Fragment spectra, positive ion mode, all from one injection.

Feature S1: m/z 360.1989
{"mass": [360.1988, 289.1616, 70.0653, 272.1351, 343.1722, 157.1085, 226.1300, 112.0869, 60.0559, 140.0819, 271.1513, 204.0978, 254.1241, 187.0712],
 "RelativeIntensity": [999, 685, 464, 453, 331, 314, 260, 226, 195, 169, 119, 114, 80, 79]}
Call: Tentatively Arg-Asn-Ala, CC(NC(=O)C(CC(N)=O)NC(=O)C(N)CCCN=C(N)N)C(=O)O or a related isomer (C13H25N7O5, [M+H]+). Observed at 0.6 min.
Peak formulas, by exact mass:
- m/z 360.1988 C13H26N7O5+ (precursor)
- m/z 343.1722 C13H23N6O5+ loss of NH3
- m/z 289.1616 C10H21N6O4+ loss of C3H5NO
- m/z 272.1351 C10H18N5O4+ loss of C3H8N2O
- m/z 271.1513 C10H19N6O3+ loss of C3H7NO2
- m/z 254.1241 C10H16N5O3+
- m/z 226.1300 C9H16N5O2+
- m/z 204.0978 C7H14N3O4+
- m/z 187.0712 C7H11N2O4+
- m/z 157.1085 C6H13N4O+
- m/z 140.0819 C6H10N3O+
- m/z 112.0869 C5H10N3+
- m/z 70.0653 C4H8N+
Structure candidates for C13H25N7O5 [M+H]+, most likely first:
- 67% Arg-Asn-Ala, CC(NC(=O)C(CC(N)=O)NC(=O)C(N)CCCN=C(N)N)C(=O)O
- 33% not listed

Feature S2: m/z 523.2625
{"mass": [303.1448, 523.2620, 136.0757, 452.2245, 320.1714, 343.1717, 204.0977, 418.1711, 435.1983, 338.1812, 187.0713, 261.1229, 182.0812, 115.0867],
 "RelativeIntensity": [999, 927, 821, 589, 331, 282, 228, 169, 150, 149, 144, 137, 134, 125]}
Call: Ion formula probably C22H35N8O7+. Observed at 1.5 min.
Peak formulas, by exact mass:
- m/z 523.2620 C22H35N8O7+ (precursor)
- m/z 452.2245 C19H30N7O6+ loss of C3H5NO
- m/z 435.1983 C19H27N6O6+ loss of C3H8N2O
- m/z 418.1711 C19H24N5O6+
- m/z 343.1717 C13H23N6O5+
- m/z 261.1229 C14H17N2O3+
- m/z 204.0977 C7H14N3O4+
- m/z 187.0713 C7H11N2O4+
- m/z 182.0812 C9H12NO3+
- m/z 136.0757 C8H10NO+
- m/z 115.0867 C5H11N2O+

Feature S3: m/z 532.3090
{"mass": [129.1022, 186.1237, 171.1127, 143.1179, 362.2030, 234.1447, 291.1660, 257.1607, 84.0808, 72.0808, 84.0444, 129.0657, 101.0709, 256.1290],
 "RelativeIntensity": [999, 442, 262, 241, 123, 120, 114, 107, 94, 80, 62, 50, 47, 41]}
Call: Ion formula probably C22H42N7O8+. Observed at 1.4 min.
Peak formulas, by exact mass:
- m/z 362.2030 C14H28N5O6+
- m/z 291.1660 C11H23N4O5+
- m/z 257.1607 C11H21N4O3+
- m/z 256.1290 C11H18N3O4+
- m/z 234.1447 C9H20N3O4+
- m/z 186.1237 C8H16N3O2+
- m/z 171.1127 C8H15N2O2+
- m/z 143.1179 C7H15N2O+
- m/z 129.1022 C6H13N2O+
- m/z 129.0657 C5H9N2O2+
- m/z 101.0709 C4H9N2O+
- m/z 84.0808 C5H10N+
- m/z 84.0444 C4H6NO+
- m/z 72.0808 C4H10N+
Structure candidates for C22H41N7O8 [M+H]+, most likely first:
- 6% CC(=O)C(NC(=O)C(CCC(N)=O)NC(=O)C(NC(=O)CNC(=O)C(N)CCCCN)C(C)O)C(C)O
- 4% CC(NC(=O)C(N)CCC(N)=O)C(=O)NC(C(=O)NC(CCCCN)C(=O)NC(CO)C(=O)O)C(C)C (in silico)
- 90% not listed

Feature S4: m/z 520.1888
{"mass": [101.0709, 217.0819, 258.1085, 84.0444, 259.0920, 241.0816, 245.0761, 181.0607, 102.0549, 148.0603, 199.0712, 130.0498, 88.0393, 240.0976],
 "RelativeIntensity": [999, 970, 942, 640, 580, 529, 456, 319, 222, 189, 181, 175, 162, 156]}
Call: Ion formula probably C19H30N5O12+. Observed at 1.3 min.
Peak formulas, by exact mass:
- m/z 259.0920 C10H15N2O6+
- m/z 258.1085 C10H16N3O5+
- m/z 245.0761 C9H13N2O6+
- m/z 241.0816 C10H13N2O5+
- m/z 240.0976 C10H14N3O4+
- m/z 217.0819 C8H13N2O5+
- m/z 199.0712 C8H11N2O4+
- m/z 181.0607 C8H9N2O3+
- m/z 148.0603 C5H10NO4+
- m/z 130.0498 C5H8NO3+
- m/z 102.0549 C4H8NO2+
- m/z 101.0709 C4H9N2O+
- m/z 88.0393 C3H6NO2+
- m/z 84.0444 C4H6NO+

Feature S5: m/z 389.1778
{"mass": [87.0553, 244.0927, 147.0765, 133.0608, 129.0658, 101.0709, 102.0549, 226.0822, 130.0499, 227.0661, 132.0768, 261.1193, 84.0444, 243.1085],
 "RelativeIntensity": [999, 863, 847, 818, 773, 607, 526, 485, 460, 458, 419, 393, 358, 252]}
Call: Ion formula probably C14H25N6O7+. Observed at 0.7 min.
Peak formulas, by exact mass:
- m/z 261.1193 C9H17N4O5+
- m/z 244.0927 C9H14N3O5+
- m/z 243.1085 C9H15N4O4+
- m/z 227.0661 C9H11N2O5+
- m/z 226.0822 C9H12N3O4+
- m/z 147.0765 C5H11N2O3+
- m/z 133.0608 C4H9N2O3+
- m/z 132.0768 C4H10N3O2+
- m/z 130.0499 C5H8NO3+
- m/z 129.0658 C5H9N2O2+
- m/z 102.0549 C4H8NO2+
- m/z 101.0709 C4H9N2O+
- m/z 87.0553 C3H7N2O+
- m/z 84.0444 C4H6NO+
Structure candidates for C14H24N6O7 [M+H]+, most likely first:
- 10% Gln-Asn-Gln, NC(=O)CCC(N)C(=O)NC(CC(N)=O)C(=O)NC(CCC(N)=O)C(=O)O
- 9% Asn-Gln-Gln, NC(=O)CCC(NC(=O)C(CCC(N)=O)NC(=O)C(N)CC(N)=O)C(=O)O
- 5% Gln-Gln-Asn, NC(=O)CCC(N)C(=O)NC(CCC(N)=O)C(=O)NC(CC(N)=O)C(=O)O
- 76% not listed

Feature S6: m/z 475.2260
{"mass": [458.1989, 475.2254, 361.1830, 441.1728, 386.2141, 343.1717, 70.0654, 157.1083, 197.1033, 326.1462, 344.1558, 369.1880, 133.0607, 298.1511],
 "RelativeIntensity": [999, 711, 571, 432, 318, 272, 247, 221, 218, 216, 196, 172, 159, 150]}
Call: Ion C17H31N8O8+, likely [M+H]+ of C17H30N8O8; structure open. Observed at 0.6 min.
Peak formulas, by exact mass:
- m/z 475.2254 C17H31N8O8+ (precursor)
- m/z 458.1989 C17H28N7O8+ loss of NH3
- m/z 386.2141 C15H28N7O5+ loss of C2H3NO3
- m/z 369.1880 C15H25N6O5+
- m/z 361.1830 C13H25N6O6+
- m/z 344.1558 C13H22N5O6+
- m/z 343.1717 C13H23N6O5+
- m/z 326.1462 C13H20N5O5+
- m/z 298.1511 C12H20N5O4+
- m/z 197.1033 C8H13N4O2+
- m/z 157.1083 C6H13N4O+
- m/z 133.0607 C4H9N2O3+
- m/z 70.0654 C4H8N+

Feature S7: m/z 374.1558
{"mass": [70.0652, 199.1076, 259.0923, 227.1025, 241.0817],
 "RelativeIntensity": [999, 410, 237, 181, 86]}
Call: Tentatively Pro-Glu-Glu, O=C(O)CCC(NC(=O)C(CCC(=O)O)NC(=O)C1CCCN1)C(=O)O or a related isomer (C15H23N3O8, [M+H]+). Observed at 1.5 min.
Peak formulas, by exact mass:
- m/z 259.0923 C10H15N2O6+
- m/z 241.0817 C10H13N2O5+
- m/z 227.1025 C10H15N2O4+
- m/z 199.1076 C9H15N2O3+
- m/z 70.0652 C4H8N+
Structure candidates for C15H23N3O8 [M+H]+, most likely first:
- 34% Pro-Glu-Glu, O=C(O)CCC(NC(=O)C(CCC(=O)O)NC(=O)C1CCCN1)C(=O)O
- 66% not listed

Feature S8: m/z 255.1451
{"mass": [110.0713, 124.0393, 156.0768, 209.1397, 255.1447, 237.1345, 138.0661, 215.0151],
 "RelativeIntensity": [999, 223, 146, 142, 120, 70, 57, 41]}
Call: [M+H]+ of C11H18N4O3; probably histidyl-dl-valine, CC(C)C(NC(=O)C(N)Cc1cnc[nH]1)C(=O)O or a near isomer. Class: Carboxylic acids and derivatives. Observed at 0.8 min.
Peak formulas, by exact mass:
- m/z 255.1447 C11H19N4O3+ (precursor)
- m/z 237.1345 C11H17N4O2+ loss of H2O
- m/z 209.1397 C10H17N4O+ loss of CH2O2
- m/z 156.0768 C6H10N3O2+ loss of C5H9NO
- m/z 138.0661 C6H8N3O+
- m/z 124.0393 C6H6NO2+
- m/z 110.0713 C5H8N3+
Structure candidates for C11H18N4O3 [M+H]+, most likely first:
- 20% histidyl-dl-valine, CC(C)C(NC(=O)C(N)Cc1cnc[nH]1)C(=O)O
- 4% valylhistidine, CC(C)C(N)C(=O)NC(Cc1cnc[nH]1)C(=O)O
- 76% not listed

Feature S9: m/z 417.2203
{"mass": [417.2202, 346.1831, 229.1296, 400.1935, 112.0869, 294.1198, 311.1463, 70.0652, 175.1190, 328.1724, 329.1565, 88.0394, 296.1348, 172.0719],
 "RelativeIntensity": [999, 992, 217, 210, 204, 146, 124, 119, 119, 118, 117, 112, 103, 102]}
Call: Ion formula probably C15H29N8O6+. Observed at 0.7 min.
Peak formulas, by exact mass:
- m/z 417.2202 C15H29N8O6+ (precursor)
- m/z 400.1935 C15H26N7O6+ loss of NH3
- m/z 346.1831 C12H24N7O5+ loss of C3H5NO
- m/z 329.1565 C12H21N6O5+ loss of C3H8N2O
- m/z 328.1724 C12H22N7O4+ loss of C3H7NO2
- m/z 311.1463 C12H19N6O4+
- m/z 296.1348 C12H18N5O4+
- m/z 294.1198 C12H16N5O4+
- m/z 229.1296 C9H17N4O3+
- m/z 175.1190 C6H15N4O2+
- m/z 172.0719 C6H10N3O3+
- m/z 112.0869 C5H10N3+
- m/z 88.0394 C3H6NO2+
- m/z 70.0652 C4H8N+
Structure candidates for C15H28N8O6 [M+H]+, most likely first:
- 10% Arg-Gln-Asn, NC(=O)CCC(NC(=O)C(N)CCCN=C(N)N)C(=O)NC(CC(N)=O)C(=O)O
- 7% Asn-Gln-Arg, NC(=O)CCC(NC(=O)C(N)CC(N)=O)C(=O)NC(CCCN=C(N)N)C(=O)O
- 83% not listed

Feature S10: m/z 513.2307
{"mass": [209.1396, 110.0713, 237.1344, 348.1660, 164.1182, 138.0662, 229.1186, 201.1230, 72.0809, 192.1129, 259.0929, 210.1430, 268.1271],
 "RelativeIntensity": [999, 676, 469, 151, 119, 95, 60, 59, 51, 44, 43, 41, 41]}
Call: Ion C21H33N6O9+, likely [M+H]+ of C21H32N6O9; structure open. Observed at 1.5 min.
Peak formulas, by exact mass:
- m/z 237.1344 C11H17N4O2+
- m/z 229.1186 C10H17N2O4+
- m/z 209.1396 C10H17N4O+
- m/z 201.1230 C9H17N2O3+
- m/z 192.1129 C10H14N3O+
- m/z 164.1182 C9H14N3+
- m/z 138.0662 C6H8N3O+
- m/z 110.0713 C5H8N3+
- m/z 72.0809 C4H10N+
Structure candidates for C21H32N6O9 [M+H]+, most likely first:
- 11% CC(C)C(NC(=O)C(N)Cc1cnc[nH]1)C(=O)NC(CCC(=O)O)C(=O)NC(CCC(=O)O)C(=O)O (in silico)
- 89% not listed

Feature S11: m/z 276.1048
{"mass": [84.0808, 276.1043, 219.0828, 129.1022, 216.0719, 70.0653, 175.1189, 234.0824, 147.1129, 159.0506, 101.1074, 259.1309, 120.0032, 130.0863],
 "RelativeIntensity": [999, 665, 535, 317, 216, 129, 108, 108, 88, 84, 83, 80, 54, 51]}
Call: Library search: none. Formula: undetermined. Low-mass fragments fit 130.0863 C6H12NO2+, 129.1022 C6H13N2O+, 101.1074 C5H13N2+, 84.0808 C5H10N+, 70.0653 C4H8N+. Possible markers: 84.0808 (lysine or pipecolate immonium). Observed at 0.6 min.

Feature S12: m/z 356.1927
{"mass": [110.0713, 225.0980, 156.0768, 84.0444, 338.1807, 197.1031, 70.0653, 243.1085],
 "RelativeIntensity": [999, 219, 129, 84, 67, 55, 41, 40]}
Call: Tentatively CCC(C)C(NC(=O)C(CO)NC(=O)C(N)Cc1cnc[nH]1)C(=O)O or a related isomer (C15H25N5O5, [M+H]+). Observed at 0.8 min.
Peak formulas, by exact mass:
- m/z 243.1085 C9H15N4O4+
- m/z 225.0980 C9H13N4O3+
- m/z 197.1031 C8H13N4O2+
- m/z 156.0768 C6H10N3O2+
- m/z 110.0713 C5H8N3+
- m/z 84.0444 C4H6NO+
- m/z 70.0653 C4H8N+

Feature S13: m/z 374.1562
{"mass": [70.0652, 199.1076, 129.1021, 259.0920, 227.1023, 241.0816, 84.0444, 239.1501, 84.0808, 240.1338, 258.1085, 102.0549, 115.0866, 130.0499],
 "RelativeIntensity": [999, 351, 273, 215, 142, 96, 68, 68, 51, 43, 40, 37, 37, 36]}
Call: Tentatively Pro-Glu-Glu, O=C(O)CCC(NC(=O)C(CCC(=O)O)NC(=O)C1CCCN1)C(=O)O or a related isomer (C15H23N3O8, [M+H]+). Observed at 0.7 min.
Peak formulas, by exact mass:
- m/z 259.0920 C10H15N2O6+
- m/z 241.0816 C10H13N2O5+
- m/z 240.1338 C11H18N3O3+
- m/z 227.1023 C10H15N2O4+
- m/z 199.1076 C9H15N2O3+
- m/z 129.1021 C6H13N2O+
- m/z 84.0808 C5H10N+
- m/z 84.0444 C4H6NO+
- m/z 70.0652 C4H8N+
Structure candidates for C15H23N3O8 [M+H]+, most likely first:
- 33% Pro-Glu-Glu, O=C(O)CCC(NC(=O)C(CCC(=O)O)NC(=O)C1CCCN1)C(=O)O
- 67% not listed

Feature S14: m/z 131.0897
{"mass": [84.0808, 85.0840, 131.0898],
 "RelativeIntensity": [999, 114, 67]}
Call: [M+H]+ of C6H11NO2; best candidate, uncertain: Pipecolic acid, O=C(O)C1CCCCN1. Class: Carboxylic acids and derivatives. The selected precursor is its M+1 isotope peak. Observed at 0.6 min.

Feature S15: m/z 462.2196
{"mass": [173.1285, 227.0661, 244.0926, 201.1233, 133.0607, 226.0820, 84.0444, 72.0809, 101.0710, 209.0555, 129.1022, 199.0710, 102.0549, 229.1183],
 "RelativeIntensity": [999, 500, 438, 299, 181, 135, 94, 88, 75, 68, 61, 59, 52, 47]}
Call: Ion formula probably C18H32N5O9+. Observed at 1.4 min.
Peak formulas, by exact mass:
- m/z 244.0926 C9H14N3O5+
- m/z 229.1183 C10H17N2O4+
- m/z 227.0661 C9H11N2O5+
- m/z 226.0820 C9H12N3O4+
- m/z 209.0555 C9H9N2O4+
- m/z 201.1233 C9H17N2O3+
- m/z 199.0710 C8H11N2O4+
- m/z 173.1285 C8H17N2O2+
- m/z 133.0607 C4H9N2O3+
- m/z 129.1022 C6H13N2O+
- m/z 102.0549 C4H8NO2+
- m/z 101.0710 C4H9N2O+
- m/z 84.0444 C4H6NO+
- m/z 72.0809 C4H10N+

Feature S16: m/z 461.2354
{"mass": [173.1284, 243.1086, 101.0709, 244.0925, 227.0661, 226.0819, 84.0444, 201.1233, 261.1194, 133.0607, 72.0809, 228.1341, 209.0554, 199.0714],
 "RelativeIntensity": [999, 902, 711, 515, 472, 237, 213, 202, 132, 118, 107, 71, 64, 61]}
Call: Ion formula probably C18H33N6O8+. Observed at 1.3 min.
Peak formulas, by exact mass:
- m/z 261.1194 C9H17N4O5+
- m/z 244.0925 C9H14N3O5+
- m/z 243.1086 C9H15N4O4+
- m/z 228.1341 C10H18N3O3+
- m/z 227.0661 C9H11N2O5+
- m/z 226.0819 C9H12N3O4+
- m/z 209.0554 C9H9N2O4+
- m/z 201.1233 C9H17N2O3+
- m/z 199.0714 C8H11N2O4+
- m/z 173.1284 C8H17N2O2+
- m/z 133.0607 C4H9N2O3+
- m/z 101.0709 C4H9N2O+
- m/z 84.0444 C4H6NO+
- m/z 72.0809 C4H10N+

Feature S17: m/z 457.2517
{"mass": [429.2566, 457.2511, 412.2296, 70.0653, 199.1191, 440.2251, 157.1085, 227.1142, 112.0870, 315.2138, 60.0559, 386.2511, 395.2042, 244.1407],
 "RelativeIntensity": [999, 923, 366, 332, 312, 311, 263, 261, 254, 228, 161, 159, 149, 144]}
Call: Ion formula probably C18H33N8O6+. Observed at 1.6 min.
Peak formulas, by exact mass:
- m/z 457.2511 C18H33N8O6+ (precursor)
- m/z 440.2251 C18H30N7O6+ loss of NH3
- m/z 429.2566 C17H33N8O5+ loss of CO
- m/z 412.2296 C17H30N7O5+ loss of CH3NO
- m/z 395.2042 C17H27N6O5+ loss of CH6N2O
- m/z 386.2511 C16H32N7O4+ loss of C2HNO2
- m/z 315.2138 C13H27N6O3+
- m/z 244.1407 C9H18N5O3+
- m/z 227.1142 C9H15N4O3+
- m/z 199.1191 C8H15N4O2+
- m/z 157.1085 C6H13N4O+
- m/z 112.0870 C5H10N3+
- m/z 70.0653 C4H8N+

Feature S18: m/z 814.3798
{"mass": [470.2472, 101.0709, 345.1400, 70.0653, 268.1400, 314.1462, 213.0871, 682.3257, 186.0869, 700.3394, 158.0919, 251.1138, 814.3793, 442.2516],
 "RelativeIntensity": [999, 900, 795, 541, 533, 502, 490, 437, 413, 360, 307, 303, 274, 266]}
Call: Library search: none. Formula: undetermined. Low-mass fragments fit 158.0919 C6H12N3O2+, 101.0709 C4H9N2O+, 70.0653 C4H8N+. Possible markers: 70.0653 (proline immonium). Observed at 1.5 min.

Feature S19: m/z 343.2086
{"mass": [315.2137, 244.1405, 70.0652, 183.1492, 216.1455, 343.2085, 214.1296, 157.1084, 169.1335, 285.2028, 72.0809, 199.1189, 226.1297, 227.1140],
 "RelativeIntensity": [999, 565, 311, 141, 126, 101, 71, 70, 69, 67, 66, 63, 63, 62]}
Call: Ion formula probably C14H27N6O4+. Observed at 1.6 min.
Peak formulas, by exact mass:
- m/z 343.2085 C14H27N6O4+ (precursor)
- m/z 315.2137 C13H27N6O3+ loss of CO
- m/z 285.2028 C12H25N6O2+ loss of C2H2O2
- m/z 244.1405 C9H18N5O3+ loss of C5H9NO
- m/z 227.1140 C9H15N4O3+
- m/z 226.1297 C9H16N5O2+
- m/z 216.1455 C8H18N5O2+
- m/z 214.1296 C8H16N5O2+
- m/z 199.1189 C8H15N4O2+
- m/z 183.1492 C10H19N2O+
- m/z 169.1335 C9H17N2O+
- m/z 157.1084 C6H13N4O+
- m/z 72.0809 C4H10N+
- m/z 70.0652 C4H8N+
Structure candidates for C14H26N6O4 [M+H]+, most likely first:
- 8% Arg-Ala-Pro, CC(NC(=O)C(N)CCCN=C(N)N)C(=O)N1CCCC1C(=O)O
- 7% Pro-Arg-Ala, CC(NC(=O)C(CCCN=C(N)N)NC(=O)C1CCCN1)C(=O)O
- 7% alanylprolylarginine, CC(N)C(=O)N1CCCC1C(=O)NC(CCCN=C(N)N)C(=O)O
- 4% Arg-Pro-Ala, CC(NC(=O)C1CCCN1C(=O)C(N)CCCN=C(N)N)C(=O)O
- 74% not listed

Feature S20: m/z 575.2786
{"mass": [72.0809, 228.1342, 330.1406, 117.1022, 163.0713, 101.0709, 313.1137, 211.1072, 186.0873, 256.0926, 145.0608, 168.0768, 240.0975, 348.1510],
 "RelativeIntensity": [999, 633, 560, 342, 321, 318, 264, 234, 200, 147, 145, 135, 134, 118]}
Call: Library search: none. Ranked ion formulas (unconfirmed): C22H39N8O10+ 0.26. Low-mass fragments fit 168.0768 C7H10N3O2+, 145.0608 C5H9N2O3+, 117.1022 C5H13N2O+, 101.0709 C4H9N2O+, 72.0809 C4H10N+. Observed at 1.3 min.

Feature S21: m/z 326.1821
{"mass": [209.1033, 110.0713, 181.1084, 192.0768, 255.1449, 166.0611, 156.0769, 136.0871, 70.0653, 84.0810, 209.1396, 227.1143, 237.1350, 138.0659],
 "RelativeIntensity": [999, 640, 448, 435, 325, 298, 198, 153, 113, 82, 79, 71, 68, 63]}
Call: Tentatively CC(N)C(=O)NC(Cc1cnc[nH]1)C(=O)NC(C(=O)O)C(C)C or a related isomer (C14H23N5O4, [M+H]+). Class: Polypeptides. Observed at 1.3 min.
Peak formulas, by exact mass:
- m/z 255.1449 C11H19N4O3+ loss of C3H5NO
- m/z 237.1350 C11H17N4O2+ loss of C3H7NO2
- m/z 227.1143 C9H15N4O3+ loss of C5H9NO
- m/z 209.1396 C10H17N4O+
- m/z 209.1033 C9H13N4O2+
- m/z 192.0768 C9H10N3O2+
- m/z 181.1084 C8H13N4O+
- m/z 166.0611 C7H8N3O2+
- m/z 156.0769 C6H10N3O2+
- m/z 138.0659 C6H8N3O+
- m/z 136.0871 C7H10N3+
- m/z 110.0713 C5H8N3+
- m/z 84.0810 C5H10N+
- m/z 70.0653 C4H8N+
Structure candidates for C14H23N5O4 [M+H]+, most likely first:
- 55% CC(N)C(=O)NC(Cc1cnc[nH]1)C(=O)NC(C(=O)O)C(C)C
- 45% not listed

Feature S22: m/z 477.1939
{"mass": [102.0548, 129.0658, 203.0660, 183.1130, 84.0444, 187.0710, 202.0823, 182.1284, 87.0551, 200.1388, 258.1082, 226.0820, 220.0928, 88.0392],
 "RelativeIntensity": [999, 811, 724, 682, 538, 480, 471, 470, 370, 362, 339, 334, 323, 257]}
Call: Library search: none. Formula: undetermined. Low-mass fragments fit 129.0658 C5H9N2O2+, 102.0548 C4H8NO2+, 88.0392 C3H6NO2+, 87.0551 C3H7N2O+, 84.0444 C4H6NO+. Possible markers: 84.0444 (glutamate or glutamine fragment). Observed at 0.9 min.

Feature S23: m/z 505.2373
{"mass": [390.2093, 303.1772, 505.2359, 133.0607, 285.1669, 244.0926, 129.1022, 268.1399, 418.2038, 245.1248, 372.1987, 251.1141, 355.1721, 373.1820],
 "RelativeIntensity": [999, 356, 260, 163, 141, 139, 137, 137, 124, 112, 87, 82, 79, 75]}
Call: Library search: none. Formula: undetermined. Low-mass fragments fit 129.1022 C6H13N2O+. Observed at 0.7 min.

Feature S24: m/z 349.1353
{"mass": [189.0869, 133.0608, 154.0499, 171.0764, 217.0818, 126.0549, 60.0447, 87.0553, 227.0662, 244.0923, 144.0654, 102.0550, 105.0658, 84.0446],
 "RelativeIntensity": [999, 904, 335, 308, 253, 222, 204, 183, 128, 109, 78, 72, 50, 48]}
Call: Tentatively Ser-Glu-Asn, NC(=O)CC(NC(=O)C(CCC(=O)O)NC(=O)C(N)CO)C(=O)O or a related isomer (C12H20N4O8, [M+H]+). Observed at 0.7 min.
Peak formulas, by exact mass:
- m/z 244.0923 C9H14N3O5+
- m/z 227.0662 C9H11N2O5+
- m/z 217.0818 C8H13N2O5+
- m/z 189.0869 C7H13N2O4+
- m/z 171.0764 C7H11N2O3+
- m/z 154.0499 C7H8NO3+
- m/z 144.0654 C6H10NO3+
- m/z 133.0608 C4H9N2O3+
- m/z 126.0549 C6H8NO2+
- m/z 105.0658 C3H9N2O2+
- m/z 102.0550 C4H8NO2+
- m/z 87.0553 C3H7N2O+
- m/z 84.0446 C4H6NO+
- m/z 60.0447 C2H6NO+
Structure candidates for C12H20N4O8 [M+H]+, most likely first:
- 56% Ser-Glu-Asn, NC(=O)CC(NC(=O)C(CCC(=O)O)NC(=O)C(N)CO)C(=O)O
- 44% not listed

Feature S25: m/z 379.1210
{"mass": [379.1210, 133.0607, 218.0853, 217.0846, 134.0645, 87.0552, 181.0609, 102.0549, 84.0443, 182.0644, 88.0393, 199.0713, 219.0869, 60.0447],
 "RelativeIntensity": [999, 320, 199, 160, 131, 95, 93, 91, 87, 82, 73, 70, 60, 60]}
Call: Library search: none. Formula: undetermined. Low-mass fragments fit 102.0549 C4H8NO2+, 88.0393 C3H6NO2+, 87.0552 C3H7N2O+, 84.0443 C4H6NO+, 60.0447 C2H6NO+. Possible markers: 84.0443 (glutamate or glutamine fragment). Observed at 0.7 min.

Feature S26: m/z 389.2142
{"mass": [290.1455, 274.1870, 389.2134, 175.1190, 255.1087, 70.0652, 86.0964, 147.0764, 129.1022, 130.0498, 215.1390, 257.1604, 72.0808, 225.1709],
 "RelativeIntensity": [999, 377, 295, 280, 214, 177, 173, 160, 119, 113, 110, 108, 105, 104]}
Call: Tentatively Asp-Arg-Val, CC(C)C(NC(=O)C(CCCN=C(N)N)NC(=O)C(N)CC(=O)O)C(=O)O or a related isomer (C15H28N6O6, [M+H]+). Class: Polypeptides. Observed at 1.6 min.
Peak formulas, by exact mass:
- m/z 389.2134 C15H29N6O6+ (precursor)
- m/z 290.1455 C10H20N5O5+ loss of C5H9NO
- m/z 274.1870 C11H24N5O3+
- m/z 257.1604 C11H21N4O3+
- m/z 255.1087 C10H15N4O4+
- m/z 225.1709 C11H21N4O+
- m/z 215.1390 C10H19N2O3+
- m/z 175.1190 C6H15N4O2+
- m/z 147.0764 C5H11N2O3+
- m/z 130.0498 C5H8NO3+
- m/z 129.1022 C6H13N2O+
- m/z 86.0964 C5H12N+
- m/z 72.0808 C4H10N+
- m/z 70.0652 C4H8N+
Structure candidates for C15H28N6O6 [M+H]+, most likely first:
- 67% Asp-Arg-Val, CC(C)C(NC(=O)C(CCCN=C(N)N)NC(=O)C(N)CC(=O)O)C(=O)O
- 33% not listed

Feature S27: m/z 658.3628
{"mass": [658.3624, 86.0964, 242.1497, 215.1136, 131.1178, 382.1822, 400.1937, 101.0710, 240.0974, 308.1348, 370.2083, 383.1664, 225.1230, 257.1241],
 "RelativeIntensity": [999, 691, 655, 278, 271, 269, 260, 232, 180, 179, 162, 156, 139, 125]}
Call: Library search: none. Formula: undetermined. Low-mass fragments fit 131.1178 C6H15N2O+, 101.0710 C4H9N2O+, 86.0964 C5H12N+. Possible markers: 86.0964 (leucine or isoleucine immonium). Observed at 1.5 min.

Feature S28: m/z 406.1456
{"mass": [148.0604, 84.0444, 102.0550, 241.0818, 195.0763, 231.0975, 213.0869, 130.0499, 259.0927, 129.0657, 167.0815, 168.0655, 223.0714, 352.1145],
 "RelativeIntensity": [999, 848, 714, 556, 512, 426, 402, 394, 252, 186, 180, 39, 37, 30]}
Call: [M+H]+ of C15H23N3O10; probably H-Glu-Glu-Glu-OH, NC(CCC(=O)O)C(=O)NC(CCC(=O)O)C(=O)NC(CCC(=O)O)C(=O)O or a near isomer. Observed at 1.2 min.
Peak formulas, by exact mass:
- m/z 259.0927 C10H15N2O6+
- m/z 241.0818 C10H13N2O5+
- m/z 231.0975 C9H15N2O5+
- m/z 213.0869 C9H13N2O4+
- m/z 195.0763 C9H11N2O3+
- m/z 167.0815 C8H11N2O2+
- m/z 148.0604 C5H10NO4+
- m/z 130.0499 C5H8NO3+
- m/z 129.0657 C5H9N2O2+
- m/z 102.0550 C4H8NO2+
- m/z 84.0444 C4H6NO+
Structure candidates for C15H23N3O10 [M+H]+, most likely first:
- 70% H-Glu-Glu-Glu-OH, NC(CCC(=O)O)C(=O)NC(CCC(=O)O)C(=O)NC(CCC(=O)O)C(=O)O
- 30% not listed

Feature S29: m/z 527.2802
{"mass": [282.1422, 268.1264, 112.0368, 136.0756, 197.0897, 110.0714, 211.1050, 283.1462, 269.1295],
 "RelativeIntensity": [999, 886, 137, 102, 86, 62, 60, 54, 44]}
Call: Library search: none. Formula: undetermined. Low-mass fragments fit 136.0756 C8H10NO+, 110.0714 C5H8N3+. Observed at 1.5 min.

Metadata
Organism listed for the study: Mammalia
Instrument: Q Exactive
Method: LC-MS/MS, Q Exactive, DDA
Extract: 50% methanol
Material: in vitro digested food
Dataset: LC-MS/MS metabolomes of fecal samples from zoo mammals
Tags: Feces
